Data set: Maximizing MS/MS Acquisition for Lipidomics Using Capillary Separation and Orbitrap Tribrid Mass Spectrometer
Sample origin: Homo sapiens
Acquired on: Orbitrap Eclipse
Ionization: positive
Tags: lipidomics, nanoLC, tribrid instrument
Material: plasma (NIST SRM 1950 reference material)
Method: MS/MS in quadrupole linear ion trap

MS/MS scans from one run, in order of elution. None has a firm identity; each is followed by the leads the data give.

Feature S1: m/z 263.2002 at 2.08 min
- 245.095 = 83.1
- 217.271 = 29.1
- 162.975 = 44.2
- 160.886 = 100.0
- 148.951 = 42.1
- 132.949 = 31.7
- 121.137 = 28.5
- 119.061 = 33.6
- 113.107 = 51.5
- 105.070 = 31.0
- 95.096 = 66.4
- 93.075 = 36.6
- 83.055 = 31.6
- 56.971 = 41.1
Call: No confident match or formula.

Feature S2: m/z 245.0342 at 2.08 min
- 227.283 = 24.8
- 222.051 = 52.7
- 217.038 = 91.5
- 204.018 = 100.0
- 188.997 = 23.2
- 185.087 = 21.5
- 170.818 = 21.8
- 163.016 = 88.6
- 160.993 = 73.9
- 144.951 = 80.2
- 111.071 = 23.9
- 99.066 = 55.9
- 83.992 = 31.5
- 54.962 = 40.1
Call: Precursor loses CO to 217.038.

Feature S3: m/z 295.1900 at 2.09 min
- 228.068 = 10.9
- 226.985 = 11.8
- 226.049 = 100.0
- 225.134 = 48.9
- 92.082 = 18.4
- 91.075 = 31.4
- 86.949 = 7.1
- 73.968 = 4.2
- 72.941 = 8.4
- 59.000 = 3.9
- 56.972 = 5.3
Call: Likely siloxane background ion. This scan alone may not settle the call.

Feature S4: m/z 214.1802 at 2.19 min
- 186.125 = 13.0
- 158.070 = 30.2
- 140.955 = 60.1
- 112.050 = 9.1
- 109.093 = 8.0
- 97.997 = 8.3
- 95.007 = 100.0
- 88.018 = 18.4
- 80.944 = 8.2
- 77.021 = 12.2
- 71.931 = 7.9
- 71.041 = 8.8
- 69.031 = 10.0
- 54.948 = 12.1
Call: Ion formula probably C12H24NO2+. Much of the strong signal is not assigned to this ion.

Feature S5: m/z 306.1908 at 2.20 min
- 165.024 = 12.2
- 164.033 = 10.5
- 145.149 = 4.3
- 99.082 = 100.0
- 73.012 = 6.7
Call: Ion formula probably C14H28NO6+. This scan alone may not settle the call. Much of the strong signal is not assigned to this ion.

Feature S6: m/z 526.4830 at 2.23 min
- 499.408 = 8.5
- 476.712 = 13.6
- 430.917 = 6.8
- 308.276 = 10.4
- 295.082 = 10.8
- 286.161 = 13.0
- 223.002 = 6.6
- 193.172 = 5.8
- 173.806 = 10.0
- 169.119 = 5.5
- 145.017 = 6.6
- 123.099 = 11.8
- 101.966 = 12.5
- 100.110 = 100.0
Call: Ion formula probably C32H64NO4+. Much of the strong signal is not assigned to this ion.

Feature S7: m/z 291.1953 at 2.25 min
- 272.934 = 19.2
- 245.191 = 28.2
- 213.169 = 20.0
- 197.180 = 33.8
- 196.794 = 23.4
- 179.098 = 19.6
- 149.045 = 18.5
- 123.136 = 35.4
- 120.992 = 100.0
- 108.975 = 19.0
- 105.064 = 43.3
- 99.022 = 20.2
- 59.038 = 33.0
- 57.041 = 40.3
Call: Ion formula probably C18H27O3+. Much of the strong signal is not assigned to this ion.

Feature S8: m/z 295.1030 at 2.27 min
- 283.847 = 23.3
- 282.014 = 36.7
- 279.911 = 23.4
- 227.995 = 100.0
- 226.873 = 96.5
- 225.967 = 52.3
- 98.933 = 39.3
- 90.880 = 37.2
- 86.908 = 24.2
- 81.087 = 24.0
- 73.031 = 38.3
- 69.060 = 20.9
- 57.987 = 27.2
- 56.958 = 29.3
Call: Not annotated.

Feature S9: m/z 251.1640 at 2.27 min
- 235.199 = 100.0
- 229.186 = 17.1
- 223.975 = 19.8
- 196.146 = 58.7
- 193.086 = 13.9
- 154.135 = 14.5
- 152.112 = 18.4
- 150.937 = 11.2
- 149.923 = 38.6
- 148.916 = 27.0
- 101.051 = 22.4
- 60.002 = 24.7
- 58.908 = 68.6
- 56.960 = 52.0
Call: Ion formula probably C15H23O3+. Much of the strong signal is not assigned to this ion.

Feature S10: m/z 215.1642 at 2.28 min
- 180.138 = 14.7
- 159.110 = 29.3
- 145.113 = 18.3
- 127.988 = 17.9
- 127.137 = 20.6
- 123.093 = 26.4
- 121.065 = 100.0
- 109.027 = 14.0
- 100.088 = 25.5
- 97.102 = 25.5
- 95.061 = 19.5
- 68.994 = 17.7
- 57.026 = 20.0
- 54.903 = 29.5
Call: No annotation.

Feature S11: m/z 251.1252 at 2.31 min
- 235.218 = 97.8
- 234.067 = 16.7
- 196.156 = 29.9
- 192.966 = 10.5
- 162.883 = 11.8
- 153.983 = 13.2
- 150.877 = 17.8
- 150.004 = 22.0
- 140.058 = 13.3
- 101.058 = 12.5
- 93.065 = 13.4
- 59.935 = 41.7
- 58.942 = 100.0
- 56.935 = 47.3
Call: Ion formula probably C12H20NaO4+. Another ion of the same compound would help confirm this. Much of the strong signal is not assigned to this ion.

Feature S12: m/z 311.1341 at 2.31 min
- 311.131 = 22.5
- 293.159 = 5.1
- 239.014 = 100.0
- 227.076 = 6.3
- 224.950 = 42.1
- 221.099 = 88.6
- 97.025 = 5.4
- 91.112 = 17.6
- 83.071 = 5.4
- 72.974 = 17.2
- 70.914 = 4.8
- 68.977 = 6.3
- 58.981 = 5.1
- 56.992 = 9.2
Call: Likely siloxane background ion. This scan alone may not settle the call.

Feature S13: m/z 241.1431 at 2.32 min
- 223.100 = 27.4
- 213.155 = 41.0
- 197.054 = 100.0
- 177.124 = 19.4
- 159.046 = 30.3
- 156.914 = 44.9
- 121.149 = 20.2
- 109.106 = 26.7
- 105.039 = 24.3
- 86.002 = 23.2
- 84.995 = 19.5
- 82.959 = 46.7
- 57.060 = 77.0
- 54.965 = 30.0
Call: Unassigned.

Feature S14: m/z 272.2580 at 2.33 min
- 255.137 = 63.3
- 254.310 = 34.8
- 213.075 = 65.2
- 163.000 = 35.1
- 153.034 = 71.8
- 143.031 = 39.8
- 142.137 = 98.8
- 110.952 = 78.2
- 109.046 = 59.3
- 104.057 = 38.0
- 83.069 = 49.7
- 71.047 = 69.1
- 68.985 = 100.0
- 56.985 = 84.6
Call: Ion formula probably C16H34NO2+. Much of the strong signal is not assigned to this ion.

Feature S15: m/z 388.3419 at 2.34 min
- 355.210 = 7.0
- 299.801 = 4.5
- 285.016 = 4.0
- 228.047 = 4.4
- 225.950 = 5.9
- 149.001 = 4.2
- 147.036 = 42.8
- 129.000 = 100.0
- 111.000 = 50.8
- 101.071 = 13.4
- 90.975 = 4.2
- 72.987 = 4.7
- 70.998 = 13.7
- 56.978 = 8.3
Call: Ion formula probably C22H46NO4+. This scan alone may not settle the call. Much of the strong signal is not assigned to this ion.

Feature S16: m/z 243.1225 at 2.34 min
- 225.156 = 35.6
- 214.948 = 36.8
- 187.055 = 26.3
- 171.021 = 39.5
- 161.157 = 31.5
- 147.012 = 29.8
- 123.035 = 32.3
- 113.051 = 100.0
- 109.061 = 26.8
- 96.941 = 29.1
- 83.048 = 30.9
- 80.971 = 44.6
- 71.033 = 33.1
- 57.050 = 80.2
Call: Ion formula probably C12H19O5+. Another ion of the same compound would help confirm this. Much of the strong signal is not assigned to this ion.

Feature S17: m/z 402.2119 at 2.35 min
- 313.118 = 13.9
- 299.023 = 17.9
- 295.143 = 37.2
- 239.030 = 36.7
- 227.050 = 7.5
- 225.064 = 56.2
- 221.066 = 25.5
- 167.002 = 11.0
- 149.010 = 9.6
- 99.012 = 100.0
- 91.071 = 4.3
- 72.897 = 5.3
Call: Likely siloxane background ion. This scan alone may not settle the call.

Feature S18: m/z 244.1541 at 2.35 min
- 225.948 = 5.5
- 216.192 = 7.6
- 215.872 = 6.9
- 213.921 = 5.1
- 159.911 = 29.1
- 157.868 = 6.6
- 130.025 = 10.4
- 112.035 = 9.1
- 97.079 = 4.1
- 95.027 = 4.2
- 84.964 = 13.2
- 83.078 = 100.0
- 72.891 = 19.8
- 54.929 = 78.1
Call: Composition C12H22NO4+; not identified further. This scan alone may not settle the call. Much of the strong signal is not assigned to this ion.

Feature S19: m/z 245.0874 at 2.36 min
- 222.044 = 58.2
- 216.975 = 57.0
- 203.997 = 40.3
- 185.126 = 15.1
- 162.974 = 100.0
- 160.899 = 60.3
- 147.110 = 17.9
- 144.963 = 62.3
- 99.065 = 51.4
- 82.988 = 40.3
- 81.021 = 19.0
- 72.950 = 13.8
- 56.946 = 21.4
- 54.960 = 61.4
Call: Precursor loses H3PO4 to 147.110.

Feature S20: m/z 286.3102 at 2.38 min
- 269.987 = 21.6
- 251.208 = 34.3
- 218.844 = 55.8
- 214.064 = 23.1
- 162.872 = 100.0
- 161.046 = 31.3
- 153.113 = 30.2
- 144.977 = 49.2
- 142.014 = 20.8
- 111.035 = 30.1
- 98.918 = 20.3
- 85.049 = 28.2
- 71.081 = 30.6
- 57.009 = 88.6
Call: No confident match or formula.

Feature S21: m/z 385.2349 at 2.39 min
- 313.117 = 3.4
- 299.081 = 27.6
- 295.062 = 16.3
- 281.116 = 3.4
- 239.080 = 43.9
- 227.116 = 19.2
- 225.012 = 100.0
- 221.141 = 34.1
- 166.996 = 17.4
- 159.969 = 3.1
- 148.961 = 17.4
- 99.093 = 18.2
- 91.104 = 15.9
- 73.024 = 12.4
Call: Composition C22H34NaO4+; not identified further. Another ion of the same compound would help confirm this. Much of the strong signal is not assigned to this ion.

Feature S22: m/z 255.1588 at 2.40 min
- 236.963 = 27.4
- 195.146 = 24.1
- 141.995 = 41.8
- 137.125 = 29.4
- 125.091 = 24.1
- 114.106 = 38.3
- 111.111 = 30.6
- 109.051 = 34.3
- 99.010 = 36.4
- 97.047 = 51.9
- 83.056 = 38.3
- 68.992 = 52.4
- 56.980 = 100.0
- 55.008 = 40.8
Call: Unknown.

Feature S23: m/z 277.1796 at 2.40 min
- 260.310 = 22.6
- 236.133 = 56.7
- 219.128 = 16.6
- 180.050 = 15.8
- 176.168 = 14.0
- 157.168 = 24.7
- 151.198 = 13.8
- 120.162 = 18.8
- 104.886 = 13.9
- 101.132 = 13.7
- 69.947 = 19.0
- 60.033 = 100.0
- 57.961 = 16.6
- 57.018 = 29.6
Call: Ion formula probably C17H25O3+. This scan alone may not settle the call. Much of the strong signal is not assigned to this ion.

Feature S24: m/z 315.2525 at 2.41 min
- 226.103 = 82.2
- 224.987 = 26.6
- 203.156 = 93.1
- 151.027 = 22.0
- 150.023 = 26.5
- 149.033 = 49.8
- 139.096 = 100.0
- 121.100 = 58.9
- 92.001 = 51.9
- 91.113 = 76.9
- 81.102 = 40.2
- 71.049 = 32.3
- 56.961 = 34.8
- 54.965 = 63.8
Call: Not annotated.

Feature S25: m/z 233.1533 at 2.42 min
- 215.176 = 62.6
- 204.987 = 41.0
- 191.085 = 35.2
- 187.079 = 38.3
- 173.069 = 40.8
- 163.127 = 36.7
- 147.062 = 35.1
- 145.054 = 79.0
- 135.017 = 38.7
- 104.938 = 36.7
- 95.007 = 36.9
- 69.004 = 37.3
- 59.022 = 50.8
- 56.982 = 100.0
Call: Ion formula probably C15H21O2+. This scan alone may not settle the call. Much of the strong signal is not assigned to this ion.

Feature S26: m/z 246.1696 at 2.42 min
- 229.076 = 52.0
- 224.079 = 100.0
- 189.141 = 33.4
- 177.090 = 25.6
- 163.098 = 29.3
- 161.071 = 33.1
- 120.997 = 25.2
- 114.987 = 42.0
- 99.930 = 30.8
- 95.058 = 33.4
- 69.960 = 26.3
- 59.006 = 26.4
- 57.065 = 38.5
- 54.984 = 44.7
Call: Ion formula probably C12H24NO4+. This scan alone may not settle the call. Much of the strong signal is not assigned to this ion.

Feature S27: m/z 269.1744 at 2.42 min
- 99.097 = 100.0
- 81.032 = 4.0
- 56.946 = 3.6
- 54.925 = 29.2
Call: Composition C15H25O4+; not identified further. This scan alone may not settle the call. Much of the strong signal is not assigned to this ion.

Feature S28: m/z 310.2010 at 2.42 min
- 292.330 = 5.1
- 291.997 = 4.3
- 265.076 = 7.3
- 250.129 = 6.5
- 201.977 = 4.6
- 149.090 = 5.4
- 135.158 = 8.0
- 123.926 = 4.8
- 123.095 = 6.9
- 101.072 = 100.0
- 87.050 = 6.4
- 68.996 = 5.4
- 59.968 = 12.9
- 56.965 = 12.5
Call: Composition C17H28NO4+; not identified further. This scan alone may not settle the call. Much of the strong signal is not assigned to this ion.

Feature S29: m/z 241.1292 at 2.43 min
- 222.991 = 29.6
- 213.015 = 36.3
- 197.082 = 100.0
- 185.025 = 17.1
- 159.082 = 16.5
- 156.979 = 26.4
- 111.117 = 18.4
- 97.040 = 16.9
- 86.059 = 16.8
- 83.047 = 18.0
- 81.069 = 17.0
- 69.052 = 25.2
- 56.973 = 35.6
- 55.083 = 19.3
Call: Unknown.
